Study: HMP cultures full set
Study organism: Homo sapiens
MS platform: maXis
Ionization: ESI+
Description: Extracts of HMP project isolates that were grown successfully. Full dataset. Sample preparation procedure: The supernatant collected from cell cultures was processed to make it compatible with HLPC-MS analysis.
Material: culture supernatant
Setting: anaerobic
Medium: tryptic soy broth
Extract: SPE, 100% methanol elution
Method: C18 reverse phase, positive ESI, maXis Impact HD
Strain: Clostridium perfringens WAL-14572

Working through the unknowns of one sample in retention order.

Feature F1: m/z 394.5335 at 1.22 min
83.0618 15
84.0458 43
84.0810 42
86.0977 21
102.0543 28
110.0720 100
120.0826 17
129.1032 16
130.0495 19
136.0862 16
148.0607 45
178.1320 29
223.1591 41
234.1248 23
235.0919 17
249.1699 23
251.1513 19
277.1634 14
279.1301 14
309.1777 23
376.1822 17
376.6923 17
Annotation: By mass alone: 130.0495 C5H8NO3+, 129.1032 C6H13N2O+, 86.0977 C5H12N+, 84.0810 C5H10N+. Possible markers: 86.0977 (leucine or isoleucine immonium), 84.0810 (lysine or pipecolate immonium).

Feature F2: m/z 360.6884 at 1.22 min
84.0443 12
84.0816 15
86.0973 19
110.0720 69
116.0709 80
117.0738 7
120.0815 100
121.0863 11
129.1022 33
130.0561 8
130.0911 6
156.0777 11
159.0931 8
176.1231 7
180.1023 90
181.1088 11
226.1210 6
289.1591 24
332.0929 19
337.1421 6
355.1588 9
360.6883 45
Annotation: By mass alone: 116.0709 C5H10NO2+, 86.0973 C5H12N+, 84.0816 C5H10N+, 84.0443 C4H6NO+. Possible markers: 86.0973 (leucine or isoleucine immonium), 84.0816 (lysine or pipecolate immonium).

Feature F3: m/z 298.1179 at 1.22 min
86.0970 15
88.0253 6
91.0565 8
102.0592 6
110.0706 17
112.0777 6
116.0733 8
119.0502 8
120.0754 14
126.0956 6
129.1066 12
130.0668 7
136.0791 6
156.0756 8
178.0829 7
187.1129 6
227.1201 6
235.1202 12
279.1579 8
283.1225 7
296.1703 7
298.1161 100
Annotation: Tentative composition C14H17N3NaO3+. This ion alone may not settle the call.
